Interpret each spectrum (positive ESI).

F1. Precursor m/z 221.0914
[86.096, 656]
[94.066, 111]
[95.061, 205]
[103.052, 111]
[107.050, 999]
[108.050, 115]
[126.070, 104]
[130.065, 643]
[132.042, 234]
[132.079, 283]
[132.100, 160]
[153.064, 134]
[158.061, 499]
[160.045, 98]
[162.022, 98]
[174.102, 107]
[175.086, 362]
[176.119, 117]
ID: Ion formula C11H13N2O3+; adduct and structure open. A better scan would help confirm this. Eluted at 1.2 min.

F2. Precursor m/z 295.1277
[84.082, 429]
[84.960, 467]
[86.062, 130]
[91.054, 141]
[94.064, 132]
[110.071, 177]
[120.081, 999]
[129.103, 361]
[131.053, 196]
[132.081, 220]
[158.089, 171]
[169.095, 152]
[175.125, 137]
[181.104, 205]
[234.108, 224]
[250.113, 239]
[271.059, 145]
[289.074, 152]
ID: Ion formula C14H19N2O5+; adduct and structure open. A better scan would help confirm this. Eluted at 1.2 min.

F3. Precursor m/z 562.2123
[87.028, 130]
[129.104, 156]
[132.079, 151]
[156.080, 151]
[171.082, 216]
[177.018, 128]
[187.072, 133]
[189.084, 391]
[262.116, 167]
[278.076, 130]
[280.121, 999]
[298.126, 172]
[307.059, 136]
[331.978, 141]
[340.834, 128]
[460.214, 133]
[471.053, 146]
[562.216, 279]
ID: Ion formula probably C24H36NO14+. A better scan would help confirm this. Eluted at 1.3 min.

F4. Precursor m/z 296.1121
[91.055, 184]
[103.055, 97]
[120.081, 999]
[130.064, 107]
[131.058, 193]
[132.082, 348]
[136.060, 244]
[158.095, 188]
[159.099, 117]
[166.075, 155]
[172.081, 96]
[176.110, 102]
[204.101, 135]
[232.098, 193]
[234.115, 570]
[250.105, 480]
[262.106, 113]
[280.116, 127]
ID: Likely formula C14H17NO6 ([M+H]+, ion C14H18NO6+). Eluted at 1.3 min.

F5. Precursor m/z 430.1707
[86.060, 263] C4H8NO+
[110.071, 178]
[115.038, 133] C5H7O3+
[120.081, 239] C8H10N+
[129.102, 223]
[141.067, 156]
[156.077, 204]
[159.077, 143]
[174.092, 140] C11H12NO+
[175.104, 125]
[187.072, 198]
[189.079, 146] C11H11NO2+•
[216.102, 405] C13H14NO2+
[234.111, 193]
[235.112, 336] C17H15O+ (C2H13NO9 lost)
[262.108, 332] C14H16NO4+ (C5H12O6 lost)
[280.116, 999]
[281.122, 162] C11H21O8+ (C8H7NO2 lost)
ID: Likely formula C19H27NO10 ([M+H]+, ion C19H28NO10+). A better scan would help confirm this. Eluted at 1.3 min.

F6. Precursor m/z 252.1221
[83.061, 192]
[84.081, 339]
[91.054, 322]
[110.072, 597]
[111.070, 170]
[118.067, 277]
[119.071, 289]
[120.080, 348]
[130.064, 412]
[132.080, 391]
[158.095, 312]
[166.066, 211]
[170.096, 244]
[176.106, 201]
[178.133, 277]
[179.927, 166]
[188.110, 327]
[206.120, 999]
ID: Ion formula probably C13H18NO4+. A better scan would help confirm this. Eluted at 1.3 min.

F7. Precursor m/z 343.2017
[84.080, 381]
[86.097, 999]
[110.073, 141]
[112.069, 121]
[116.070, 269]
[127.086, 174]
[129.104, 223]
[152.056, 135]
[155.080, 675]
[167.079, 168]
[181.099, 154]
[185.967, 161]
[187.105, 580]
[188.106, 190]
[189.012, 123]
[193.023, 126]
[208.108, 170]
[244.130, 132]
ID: Likely formula C20H26N2O3 ([M+H]+, ion C20H27N2O3+). Eluted at 1.3 min.

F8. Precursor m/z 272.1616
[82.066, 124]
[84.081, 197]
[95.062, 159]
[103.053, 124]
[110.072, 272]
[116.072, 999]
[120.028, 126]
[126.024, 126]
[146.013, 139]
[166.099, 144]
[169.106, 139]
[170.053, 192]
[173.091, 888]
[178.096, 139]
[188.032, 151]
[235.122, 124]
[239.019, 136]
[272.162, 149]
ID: Ion formula probably C12H22N3O4+. A better scan would help confirm this. Eluted at 1.3 min.

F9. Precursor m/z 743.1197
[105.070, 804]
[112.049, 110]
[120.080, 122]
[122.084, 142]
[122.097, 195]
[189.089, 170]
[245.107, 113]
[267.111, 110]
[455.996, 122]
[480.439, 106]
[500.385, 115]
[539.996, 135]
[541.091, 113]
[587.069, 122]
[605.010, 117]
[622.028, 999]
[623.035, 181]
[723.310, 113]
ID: By mass alone: 122.097 C8H12N+, 105.070 C8H9+. No confident formula. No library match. Eluted at 1.4 min.

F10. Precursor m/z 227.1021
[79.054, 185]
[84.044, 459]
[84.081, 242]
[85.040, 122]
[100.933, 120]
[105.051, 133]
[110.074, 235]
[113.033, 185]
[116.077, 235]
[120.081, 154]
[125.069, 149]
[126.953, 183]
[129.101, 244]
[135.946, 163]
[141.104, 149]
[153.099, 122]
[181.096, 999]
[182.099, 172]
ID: Ion formula probably C10H15N2O4+. Eluted at 1.4 min.

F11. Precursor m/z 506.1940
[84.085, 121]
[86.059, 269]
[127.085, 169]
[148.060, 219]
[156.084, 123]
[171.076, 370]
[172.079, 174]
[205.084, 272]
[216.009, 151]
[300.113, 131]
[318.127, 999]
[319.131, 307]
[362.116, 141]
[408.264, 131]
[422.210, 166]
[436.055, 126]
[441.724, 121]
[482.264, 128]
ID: By mass alone: 171.076 C7H11N2O3+, 86.059 C4H8NO+. No confident formula. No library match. Eluted at 1.4 min.

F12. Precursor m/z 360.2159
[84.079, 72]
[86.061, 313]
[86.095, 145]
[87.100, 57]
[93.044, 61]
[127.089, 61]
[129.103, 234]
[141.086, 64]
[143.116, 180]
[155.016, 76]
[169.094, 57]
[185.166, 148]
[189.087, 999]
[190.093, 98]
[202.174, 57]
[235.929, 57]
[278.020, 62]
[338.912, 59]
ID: Ion formula probably C21H30NO4+. A better scan would help confirm this. Some main peaks are unassigned, so the spectrum may be mixed. Eluted at 1.5 min.

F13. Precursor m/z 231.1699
[84.081, 247] C5H10N+ (C6H13NO3 lost)
[84.959, 121]
[86.097, 999] C5H12N+ (C6H11NO3 lost)
[110.071, 304]
[118.946, 62]
[121.066, 102]
[129.949, 70]
[137.077, 68]
[158.926, 125]
[158.968, 79]
[160.925, 67]
[164.071, 74]
[164.086, 77]
[167.078, 64]
[169.130, 70]
[185.941, 93]
[203.096, 79]
[217.020, 83]
ID: Likely formula C11H22N2O3 ([M+H]+, ion C11H23N2O3+). Eluted at 1.5 min.

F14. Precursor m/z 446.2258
[86.060, 999] C4H8NO+
[86.097, 134] C5H12N+
[88.086, 114]
[143.082, 703] C6H11N2O2+
[143.117, 312] C7H15N2O+
[162.053, 112]
[163.074, 168] C8H9N3O+•
[164.048, 134]
[171.077, 480] C7H11N2O3+
[180.110, 134]
[209.094, 116] C13H11N3+•
[258.112, 126] C15H16NO3+ (C3H16N4O5 lost)
[273.032, 112] C7H7N5O7+•
[276.118, 732] C10H18N3O6+ (C8H14N2O2 lost)
[277.121, 199]
[284.111, 103]
[350.956, 136]
[431.068, 116]
ID: Likely formula C18H31N5O8 ([M+H]+, ion C18H32N5O8+). A better scan would help confirm this. Eluted at 1.6 min.

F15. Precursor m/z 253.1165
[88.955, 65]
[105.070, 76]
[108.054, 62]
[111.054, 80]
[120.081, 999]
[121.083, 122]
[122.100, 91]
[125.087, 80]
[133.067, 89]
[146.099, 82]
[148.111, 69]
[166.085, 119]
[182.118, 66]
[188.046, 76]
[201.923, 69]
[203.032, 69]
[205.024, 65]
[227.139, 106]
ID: By mass alone: 148.111 C10H14N+, 105.070 C8H9+. No confident formula. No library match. Eluted at 1.6 min.

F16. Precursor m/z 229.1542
[84.045, 59] C4H6NO+ (C7H15NO2 lost)
[84.081, 68] C5H10N+ (C6H11NO3 lost)
[84.961, 65]
[85.040, 225] C3H5N2O+ (C8H16O2 lost)
[86.097, 999] C5H12N+ (C6H9NO3 lost)
[87.101, 82]
[92.986, 74]
[96.938, 69]
[97.969, 76]
[117.935, 82]
[118.947, 74]
[121.063, 122]
[126.054, 64] C6H8NO2+ (C5H13NO lost)
[132.030, 64]
[141.101, 235]
[163.943, 174]
[167.104, 64]
[211.113, 87]
ID: Likely formula C11H20N2O3 ([M+H]+, ion C11H21N2O3+). Likely class: Carboxylic acids and derivatives. Eluted at 1.6 min.

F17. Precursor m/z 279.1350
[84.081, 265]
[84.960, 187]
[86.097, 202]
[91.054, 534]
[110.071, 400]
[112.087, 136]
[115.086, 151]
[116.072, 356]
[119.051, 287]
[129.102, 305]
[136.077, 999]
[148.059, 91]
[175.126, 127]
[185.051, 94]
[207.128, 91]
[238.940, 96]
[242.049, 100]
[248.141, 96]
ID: Ion formula C14H19N2O4+; adduct and structure open. A better scan would help confirm this. Eluted at 1.6 min.

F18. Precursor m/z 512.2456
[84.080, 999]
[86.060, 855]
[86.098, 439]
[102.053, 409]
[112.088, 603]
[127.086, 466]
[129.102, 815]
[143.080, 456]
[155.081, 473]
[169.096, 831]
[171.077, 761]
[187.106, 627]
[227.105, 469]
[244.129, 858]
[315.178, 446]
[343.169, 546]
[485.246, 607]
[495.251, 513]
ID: By mass alone: 129.102 C6H13N2O+, 86.060 C4H8NO+, 84.080 C5H10N+. Possible markers: 84.080 (lysine or pipecolate immonium). No confident formula. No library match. Eluted at 1.7 min.

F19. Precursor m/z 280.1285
[84.081, 577] C5H10N+ (C8H8N2O4 lost)
[91.055, 999] C7H7+ (C6H11N3O4 lost)
[100.953, 153]
[103.054, 137] C8H7+ (C5H11N3O4 lost)
[110.072, 296]
[116.070, 279] C5H10NO2+ (C8H8N2O2 lost)
[120.081, 469] C8H10N+ (C5H8N2O4 lost)
[121.080, 159]
[129.098, 228]
[136.075, 621] C8H10NO+ (C5H8N2O3 lost)
[146.062, 153]
[147.047, 190]
[172.077, 139]
[175.085, 373]
[200.071, 703] C12H10NO2+ (CH8N2O2 lost)
[229.125, 192]
[236.872, 148]
[267.003, 137]
ID: [M+H]+ of C13H17N3O4; a weak lead is asparaginyl-phenylalanine, NC(=O)CC(N)C(=O)NC(Cc1ccccc1)C(=O)O or something close to it. A better scan would help confirm this. Eluted at 1.7 min.
Structure candidates for C13H17N3O4 [M+H]+, most likely first: 0.22 asparaginyl-phenylalanine, NC(=O)CC(N)C(=O)NC(Cc1ccccc1)C(=O)O; 0.07 NC(=O)C(Cc1ccccc1)NC(=O)C(N)CC(=O)O; 0.03 Phe-Asn, NC(=O)CC(NC(=O)C(N)Cc1ccccc1)C(=O)O; 0.68 none of these

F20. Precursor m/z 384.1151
[112.086, 163]
[115.088, 104] C5H11N2O+
[120.081, 137] C8H10N+
[127.088, 214]
[136.070, 190]
[138.064, 98]
[138.128, 108]
[143.084, 183]
[162.077, 300]
[188.058, 94]
[206.065, 131]
[223.146, 98]
[234.061, 285]
[239.103, 128] C11H15N2O4+ (C3H3N3O4 lost)
[252.073, 999] C9H10N5O4+ (C5H8O4 lost)
[270.144, 139]
[286.149, 116]
[301.130, 102]
ID: Likely S-N6-succinyladenosine, O=C(O)CC(Nc1ncnc2c1ncn2C1OC(CO)C(O)C1O)C(=O)O or a close isomer (C14H17N5O8, [M+H]+). Eluted at 1.7 min.
Structure candidates for C14H17N5O8 [M+H]+, most likely first: 0.47 S-N6-succinyladenosine, O=C(O)CC(Nc1ncnc2c1ncn2C1OC(CO)C(O)C1O)C(=O)O; 0.53 none of these

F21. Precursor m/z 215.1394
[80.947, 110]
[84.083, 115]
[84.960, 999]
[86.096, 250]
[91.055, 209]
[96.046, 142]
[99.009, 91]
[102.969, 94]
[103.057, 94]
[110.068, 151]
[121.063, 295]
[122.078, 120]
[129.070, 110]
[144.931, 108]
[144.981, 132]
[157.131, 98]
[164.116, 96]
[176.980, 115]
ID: Ion formula probably C10H19N2O3+. A better scan would help confirm this. Some main peaks are unassigned, so the spectrum may be mixed. Eluted at 1.8 min.

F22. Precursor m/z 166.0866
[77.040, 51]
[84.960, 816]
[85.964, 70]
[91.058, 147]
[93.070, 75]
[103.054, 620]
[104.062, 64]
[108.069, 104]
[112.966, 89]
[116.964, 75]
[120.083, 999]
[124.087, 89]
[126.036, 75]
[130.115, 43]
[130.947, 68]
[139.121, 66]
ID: Ion formula probably C9H12NO2+. A better scan would help confirm this. Eluted at 1.8 min.

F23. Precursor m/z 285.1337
[83.062, 179]
[84.044, 119] C4H6NO+
[84.083, 364]
[110.071, 999] C5H8N3+ (C10H9NO2 lost)
[120.080, 518] C8H10N+ (C7H7N3O2 lost)
[124.082, 75]
[130.066, 125]
[166.057, 116]
[168.080, 100] C12H10N+ (C3H7N3O2 lost)
[199.082, 78]
[200.061, 76]
[212.118, 224] C13H14N3+ (C2H3NO2 lost)
[214.108, 75]
[215.932, 100]
[219.006, 113]
[231.052, 87]
[268.106, 79]
[285.132, 334] precursor
ID: Likely formula C15H16N4O2 ([M+H]+, ion C15H17N4O2+). A better scan would help confirm this. Eluted at 1.8 min.
Structure candidates for C15H16N4O2 [M+H]+, most likely first: 0.25 CYCLO(-HIS-PHE), O=C1NC(Cc2cnc[nH]2)C(=O)NC1Cc1ccccc1; 0.75 none of these

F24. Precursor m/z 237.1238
[84.082, 80] C5H10N+ (C7H7NO3 lost)
[84.958, 88]
[96.083, 59]
[110.072, 63]
[120.081, 999] C8H10N+ (C4H7NO3 lost)
[121.082, 115]
[135.069, 41]
[138.969, 61]
[166.086, 119] C9H12NO2+ (C3H5NO lost)
[167.096, 41]
[168.925, 92]
[169.071, 44]
[192.089, 42]
ID: Likely formula C12H16N2O3 ([M+H]+, ion C12H17N2O3+). Likely class: Carboxylic acids and derivatives. Eluted at 1.9 min.
Structure candidates for C12H16N2O3 [M+H]+, most likely first: 0.20 beta-Ala-Phe, NCCC(=O)NC(Cc1ccccc1)C(=O)O; 0.11 Ala-phe, CC(N)C(=O)NC(Cc1ccccc1)C(=O)O; 0.05 2-(ethylcarbamoylamino)-3-phenylpropanoic acid, CCNC(=O)NC(Cc1ccccc1)C(=O)O; 0.64 none of these

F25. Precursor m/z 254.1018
[94.027, 111]
[97.104, 113]
[110.034, 122]
[110.069, 104]
[111.092, 115]
[112.039, 328] C5H6NO2+ (C7H10O3 lost)
[112.086, 97]
[120.082, 102]
[122.022, 708]
[123.033, 92]
[123.066, 102]
[137.104, 104]
[140.034, 999] C6H6NO3+ (C6H10O2 lost)
[151.089, 122]
[156.081, 136] C11H10N+ (CH6O5 lost)
[178.937, 108]
[212.961, 138]
[218.089, 157]
ID: Likely formula C12H15NO5 ([M+H]+, ion C12H16NO5+). Eluted at 1.9 min.

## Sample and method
Mass spectrometer: maXis
Run details: extract: methanol; run type: medium control; medium: fecal culture medium with bile salts; time: 72 h anaerobic incubation; strain: Propionibacterium acnes HL025PA1; method: polar C18 reverse phase, positive ESI, maXis Q-ToF
Title: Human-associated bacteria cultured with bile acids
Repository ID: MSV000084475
